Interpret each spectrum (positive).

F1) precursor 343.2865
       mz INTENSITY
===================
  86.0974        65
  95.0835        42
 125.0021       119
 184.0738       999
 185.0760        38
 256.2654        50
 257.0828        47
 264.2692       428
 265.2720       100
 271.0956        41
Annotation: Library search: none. Ranked ion formulas (unconfirmed): C21H35N4+ (53% of fragment height). Small ions: 86.0974 C5H12N+. It comes off at 6.4 min.

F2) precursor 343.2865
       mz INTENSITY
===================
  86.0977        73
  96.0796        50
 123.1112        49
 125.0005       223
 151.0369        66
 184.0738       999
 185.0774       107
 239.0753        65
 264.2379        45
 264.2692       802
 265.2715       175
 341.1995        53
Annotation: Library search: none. Ranked ion formulas (unconfirmed): C21H35N4+ (45% of fragment height). Small ions: 86.0977 C5H12N+. It comes off at 6.5 min.

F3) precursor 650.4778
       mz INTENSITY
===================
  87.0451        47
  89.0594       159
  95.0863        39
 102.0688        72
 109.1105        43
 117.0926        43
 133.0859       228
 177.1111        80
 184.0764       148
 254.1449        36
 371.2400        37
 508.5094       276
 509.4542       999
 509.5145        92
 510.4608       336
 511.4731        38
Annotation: Composition C34H69NO8P+; not identified further. Likely class: Glycerophospholipids. It comes off at 6.6 min.
Annotated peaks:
  87.0451 C4H7O2+
  117.0926 C6H13O2+
  184.0764 C12H10NO+
  508.5094 C33H66NO2+ loss of CH3O6P

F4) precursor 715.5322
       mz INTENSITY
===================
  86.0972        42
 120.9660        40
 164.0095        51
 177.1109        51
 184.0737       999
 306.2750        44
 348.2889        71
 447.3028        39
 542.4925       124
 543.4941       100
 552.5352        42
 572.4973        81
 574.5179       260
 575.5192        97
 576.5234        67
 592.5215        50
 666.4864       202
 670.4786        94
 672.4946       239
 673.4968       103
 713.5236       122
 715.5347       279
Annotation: Best ion formula, uncertain: C37H77N2NaO7P+. This ion alone may not settle the call. It comes off at 6.6 min.
Annotated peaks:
  86.0972 C5H12N+
  164.0095 C2H8NNaO4P+
  552.5352 C35H70NO3+ loss of C2H7NNaO4P
  574.5179 C35H69NNaO3+ loss of C2H8NO4P
  670.4786 C35H70NNaO7P+ loss of C2H7N
  672.4946 C35H72NNaO7P+ loss of C2H5N
  715.5347 precursor

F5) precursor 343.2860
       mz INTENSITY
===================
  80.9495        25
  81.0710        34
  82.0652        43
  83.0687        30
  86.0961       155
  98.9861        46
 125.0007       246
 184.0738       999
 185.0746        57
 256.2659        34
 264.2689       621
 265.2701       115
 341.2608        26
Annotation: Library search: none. Ranked ion formulas (unconfirmed): C21H35N4+ (57% of fragment height). Small ions: 86.0961 C5H12N+. It comes off at 6.8 min.

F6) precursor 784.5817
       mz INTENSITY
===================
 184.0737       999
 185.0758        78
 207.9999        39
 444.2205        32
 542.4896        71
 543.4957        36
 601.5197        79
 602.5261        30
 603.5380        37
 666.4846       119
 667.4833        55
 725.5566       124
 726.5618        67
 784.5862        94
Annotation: C44H83NO8P+; most likely C44H82NO8P as [M+H]+. No structure assigned. Likely class: Glycerophospholipids. It comes off at 6.9 min.
Annotated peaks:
  184.0737 C5H15NO4P+
  601.5197 C39H69O4+ loss of C5H14NO4P
  666.4846 C38H69NO6P+ loss of C6H14O2
  667.4833 C42H68O4P+ loss of C2H15NO4
  784.5862 precursor

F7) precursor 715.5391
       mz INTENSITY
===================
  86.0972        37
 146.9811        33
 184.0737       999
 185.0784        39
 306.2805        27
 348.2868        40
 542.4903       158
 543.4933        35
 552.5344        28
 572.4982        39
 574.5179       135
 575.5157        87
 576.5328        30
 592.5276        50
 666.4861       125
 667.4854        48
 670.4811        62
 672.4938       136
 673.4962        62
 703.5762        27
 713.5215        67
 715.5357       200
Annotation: Best ion formula, uncertain: C37H77N2NaO7P+. Likely class: Organic phosphoric acids and derivatives. This ion alone may not settle the call. It comes off at 6.9 min.
Annotated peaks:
  574.5179 C35H69NNaO3+ loss of C2H8NO4P
  592.5276 C35H71NNaO4+ loss of C2H6NO3P
  670.4811 C35H70NNaO7P+ loss of C2H7N
  672.4938 C35H72NNaO7P+ loss of C2H5N
  715.5357 precursor

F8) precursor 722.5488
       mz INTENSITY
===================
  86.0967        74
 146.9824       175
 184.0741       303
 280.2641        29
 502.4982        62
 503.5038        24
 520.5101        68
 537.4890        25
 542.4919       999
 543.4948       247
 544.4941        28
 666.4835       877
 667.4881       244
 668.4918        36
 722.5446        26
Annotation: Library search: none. No confident formula. Neutral losses: C4H8 to 666.4835. Small ions: 86.0967 C5H12N+. It comes off at 7.1 min.

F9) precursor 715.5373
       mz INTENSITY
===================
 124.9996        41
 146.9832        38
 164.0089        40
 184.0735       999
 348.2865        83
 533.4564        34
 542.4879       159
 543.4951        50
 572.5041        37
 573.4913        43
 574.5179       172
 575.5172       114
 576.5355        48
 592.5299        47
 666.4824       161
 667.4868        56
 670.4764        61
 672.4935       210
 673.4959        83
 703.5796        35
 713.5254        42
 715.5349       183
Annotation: Best ion formula, uncertain: C37H77N2NaO7P+. This ion alone may not settle the call. It comes off at 7.3 min.
Annotated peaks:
  164.0089 C2H8NNaO4P+
  348.2865 C20H39NNaO2+
  574.5179 C35H69NNaO3+ loss of C2H8NO4P
  576.5355 C35H71NNaO3+ loss of C2H6NO4P
  592.5299 C35H71NNaO4+ loss of C2H6NO3P
  670.4764 C35H70NNaO7P+ loss of C2H7N
  672.4935 C35H72NNaO7P+ loss of C2H5N
  715.5349 precursor

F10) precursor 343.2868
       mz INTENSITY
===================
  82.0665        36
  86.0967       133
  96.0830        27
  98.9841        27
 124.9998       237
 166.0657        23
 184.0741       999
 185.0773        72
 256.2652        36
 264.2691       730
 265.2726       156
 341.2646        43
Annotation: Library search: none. Ranked ion formulas (unconfirmed): C21H35N4+ (53% of fragment height). Small ions: 86.0967 C5H12N+. It comes off at 7.4 min.

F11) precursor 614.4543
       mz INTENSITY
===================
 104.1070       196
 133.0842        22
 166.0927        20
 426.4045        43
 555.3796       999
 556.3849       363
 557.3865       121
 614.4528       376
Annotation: Likely the lipid LPC O-24:1 (C32H66NO6P, [M+Na]+). This ion alone may not settle the call. It comes off at 7.4 min.
Annotated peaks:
  104.1070 C5H14NO+
  555.3796 C29H57NaO6P+ loss of C3H9N
  614.4528 precursor

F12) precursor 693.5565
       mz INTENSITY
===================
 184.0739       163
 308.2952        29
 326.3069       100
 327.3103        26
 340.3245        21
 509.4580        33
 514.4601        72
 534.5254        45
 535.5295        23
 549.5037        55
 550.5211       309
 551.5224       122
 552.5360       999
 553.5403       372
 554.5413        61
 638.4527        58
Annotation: Best ion formula, uncertain: C37H78N2O7P+. It comes off at 7.5 min.
Annotated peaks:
  184.0739 C5H15NO4P+
  326.3069 C20H40NO2+
  534.5254 C35H68NO2+ loss of C2H10NO5P
  550.5211 C35H68NO3+ loss of C2H10NO4P
  552.5360 C35H70NO3+ loss of C2H8NO4P

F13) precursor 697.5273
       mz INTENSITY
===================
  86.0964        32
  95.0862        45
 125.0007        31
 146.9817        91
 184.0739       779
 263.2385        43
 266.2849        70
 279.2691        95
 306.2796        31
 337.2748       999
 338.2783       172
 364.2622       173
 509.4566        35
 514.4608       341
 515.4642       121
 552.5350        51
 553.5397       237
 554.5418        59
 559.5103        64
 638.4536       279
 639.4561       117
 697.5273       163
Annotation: Composition C37H75N2NaO6P+; not identified further. It comes off at 7.6 min.
Annotated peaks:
  95.0862 C7H11+
  263.2385 C18H31O+
  266.2849 C18H36N+
  279.2691 C19H35O+
  552.5350 C35H70NO3+ loss of C2H5NNaO3P
  638.4536 C34H66NNaO6P+ loss of C3H9N
  697.5273 precursor

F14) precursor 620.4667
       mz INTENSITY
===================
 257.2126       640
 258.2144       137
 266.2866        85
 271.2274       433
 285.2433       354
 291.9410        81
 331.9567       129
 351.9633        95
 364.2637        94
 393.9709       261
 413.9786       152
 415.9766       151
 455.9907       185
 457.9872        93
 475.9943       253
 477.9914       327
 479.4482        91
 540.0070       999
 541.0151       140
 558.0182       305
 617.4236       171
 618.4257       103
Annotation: Composition C33H67NO7P+; not identified further. Much of the strong signal is not assigned to this ion. It comes off at 7.6 min.

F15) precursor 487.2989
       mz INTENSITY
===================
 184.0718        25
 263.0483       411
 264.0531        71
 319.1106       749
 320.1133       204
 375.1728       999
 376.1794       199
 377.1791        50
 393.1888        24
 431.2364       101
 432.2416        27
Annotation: [M+H]+ of C29H43O4P; best candidate, uncertain: CC(C)(C)c1cc2c(c(C(C)(C)C)c1)OP(=O)(O)Oc1c(cc(C(C)(C)C)cc1C(C)(C)C)C2. Likely class: Organic phosphoric acids and derivatives. It comes off at 7.7 min.
Annotated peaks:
  319.1106 C17H20O4P+ loss of C12H24
  375.1728 C21H28O4P+ loss of C8H16
  376.1794 C21H29O4P+•
  431.2364 C25H36O4P+ loss of C4H8
Structure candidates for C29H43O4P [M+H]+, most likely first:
  CC(C)(C)c1cc2c(c(C(C)(C)C)c1)OP(=O)(O)Oc1c(cc(C(C)(C)C)cc1C(C)(C)C)C2: 0.58
  other: 0.42

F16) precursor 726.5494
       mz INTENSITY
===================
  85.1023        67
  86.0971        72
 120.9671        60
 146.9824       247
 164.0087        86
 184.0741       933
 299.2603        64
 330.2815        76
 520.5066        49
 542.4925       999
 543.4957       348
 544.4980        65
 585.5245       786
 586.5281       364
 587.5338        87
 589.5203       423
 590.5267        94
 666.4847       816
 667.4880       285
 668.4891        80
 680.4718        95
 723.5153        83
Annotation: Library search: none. No confident formula. Small ions: 86.0971 C5H12N+, 85.1023 C6H13+. It comes off at 7.8 min.

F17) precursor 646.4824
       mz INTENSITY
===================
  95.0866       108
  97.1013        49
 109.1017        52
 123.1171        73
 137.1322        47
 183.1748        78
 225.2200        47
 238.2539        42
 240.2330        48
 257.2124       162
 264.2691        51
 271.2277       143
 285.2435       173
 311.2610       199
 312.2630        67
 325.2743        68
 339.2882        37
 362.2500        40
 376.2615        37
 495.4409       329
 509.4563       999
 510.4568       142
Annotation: Best ion formula, uncertain: C35H69NO7P+. It comes off at 7.9 min.
Annotated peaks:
  95.0866 C7H11+
  97.1013 C7H13+
  109.1017 C8H13+
  123.1171 C9H15+
  137.1322 C10H17+
  183.1748 C12H23O+
  238.2539 C16H32N+
  240.2330 C15H30NO+
  257.2124 C15H29O3+
  264.2691 C18H34N+
  271.2277 C16H31O3+
  285.2435 C17H33O3+
  311.2610 C19H35O3+
  325.2743 C20H37O3+
  495.4409 C31H59O4+ loss of C4H10NO3P
  509.4563 C32H61O4+ loss of C3H8NO3P

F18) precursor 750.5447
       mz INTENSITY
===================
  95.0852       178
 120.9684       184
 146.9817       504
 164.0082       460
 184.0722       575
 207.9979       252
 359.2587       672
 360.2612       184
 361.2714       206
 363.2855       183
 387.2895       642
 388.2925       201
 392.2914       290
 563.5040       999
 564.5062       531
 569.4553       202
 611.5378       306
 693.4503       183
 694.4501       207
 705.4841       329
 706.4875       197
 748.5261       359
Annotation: Best ion formula, uncertain: C43H77NO7P+. Likely class: Glycerophospholipids. It comes off at 7.9 min.
Annotated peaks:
  95.0852 C7H11+
  120.9684 C2H2O4P+
  359.2587 C23H35O3+
  387.2895 C25H39O3+
  392.2914 C20H43NO4P+
  563.5040 C36H67O4+ loss of C7H10NO3P
  705.4841 C41H70O7P+ loss of C2H7N
  706.4875 C40H69NO7P+ loss of C3H8

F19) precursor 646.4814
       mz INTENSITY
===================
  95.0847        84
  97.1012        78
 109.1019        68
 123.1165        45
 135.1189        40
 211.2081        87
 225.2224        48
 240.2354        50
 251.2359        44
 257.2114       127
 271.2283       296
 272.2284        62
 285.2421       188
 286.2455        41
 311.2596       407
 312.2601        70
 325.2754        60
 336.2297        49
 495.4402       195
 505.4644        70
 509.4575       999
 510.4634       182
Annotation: Best ion formula, uncertain: C35H69NO7P+. It comes off at 7.9 min.
Annotated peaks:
  97.1012 C7H13+
  109.1019 C8H13+
  123.1165 C9H15+
  225.2224 C15H29O+
  257.2114 C15H29O3+
  271.2283 C16H31O3+
  285.2421 C17H33O3+
  311.2596 C19H35O3+
  325.2754 C20H37O3+
  336.2297 C16H35NO4P+
  495.4402 C31H59O4+ loss of C4H10NO3P
  505.4644 C33H61O3+ loss of C2H8NO4P
  509.4575 C32H61O4+ loss of C3H8NO3P

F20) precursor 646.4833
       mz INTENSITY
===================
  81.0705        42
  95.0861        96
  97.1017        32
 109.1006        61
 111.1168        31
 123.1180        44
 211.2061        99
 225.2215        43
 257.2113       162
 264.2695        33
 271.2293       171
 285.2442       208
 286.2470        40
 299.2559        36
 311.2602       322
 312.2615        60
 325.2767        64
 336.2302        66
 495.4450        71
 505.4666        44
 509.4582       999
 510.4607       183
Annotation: Best ion formula, uncertain: C35H69NO7P+. Likely class: Glycerophospholipids. It comes off at 7.9 min.
Annotated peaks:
  81.0705 C6H9+
  95.0861 C7H11+
  109.1006 C8H13+
  123.1180 C9H15+
  211.2061 C14H27O+
  225.2215 C15H29O+
  257.2113 C15H29O3+
  271.2293 C16H31O3+
  285.2442 C17H33O3+
  311.2602 C19H35O3+
  325.2767 C20H37O3+
  336.2302 C16H35NO4P+
  505.4666 C33H61O3+ loss of C2H8NO4P
  509.4582 C32H61O4+ loss of C3H8NO3P

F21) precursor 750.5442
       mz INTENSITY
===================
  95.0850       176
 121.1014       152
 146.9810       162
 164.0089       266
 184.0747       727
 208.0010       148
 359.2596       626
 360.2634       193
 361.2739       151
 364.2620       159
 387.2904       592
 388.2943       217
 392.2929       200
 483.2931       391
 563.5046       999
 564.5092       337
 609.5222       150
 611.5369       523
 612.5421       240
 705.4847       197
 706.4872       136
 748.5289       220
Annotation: Best ion formula, uncertain: C43H77NO7P+. Likely class: Glycerophospholipids. It comes off at 8.0 min.
Annotated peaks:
  95.0850 C7H11+
  121.1014 C9H13+
  184.0747 C5H15NO4P+
  208.0010 C5H7NO6P+
  359.2596 C23H35O3+
  361.2739 C23H37O3+
  364.2620 C18H39NO4P+
  387.2904 C25H39O3+
  392.2929 C20H43NO4P+
  563.5046 C36H67O4+ loss of C7H10NO3P
  705.4847 C41H70O7P+ loss of C2H7N
  706.4872 C40H69NO7P+ loss of C3H8

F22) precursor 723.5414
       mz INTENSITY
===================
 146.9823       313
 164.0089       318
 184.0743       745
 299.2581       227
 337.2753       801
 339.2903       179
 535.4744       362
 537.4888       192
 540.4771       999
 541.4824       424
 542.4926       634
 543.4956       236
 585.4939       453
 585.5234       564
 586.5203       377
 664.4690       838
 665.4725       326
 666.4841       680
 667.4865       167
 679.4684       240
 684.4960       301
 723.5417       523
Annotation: C39H77N2NaO6P+; most likely C39H77N2O6P as [M+Na]+. No structure assigned. Likely class: Sphingolipids. It comes off at 8.1 min.
Annotated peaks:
  146.9823 C2H5NaO4P+
  164.0089 C2H8NNaO4P+
  664.4690 C36H68NNaO6P+ loss of C3H9N
  666.4841 C36H70NNaO6P+ loss of C3H7N
  723.5417 precursor

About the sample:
Organism or sample type: Homo sapiens
Mass spectrometer: maXis
Material: saliva
Time: time point 9
Extract: methanol
Dataset: SEED - Saliva Metabolomics
Keywords: SEED, Saliva
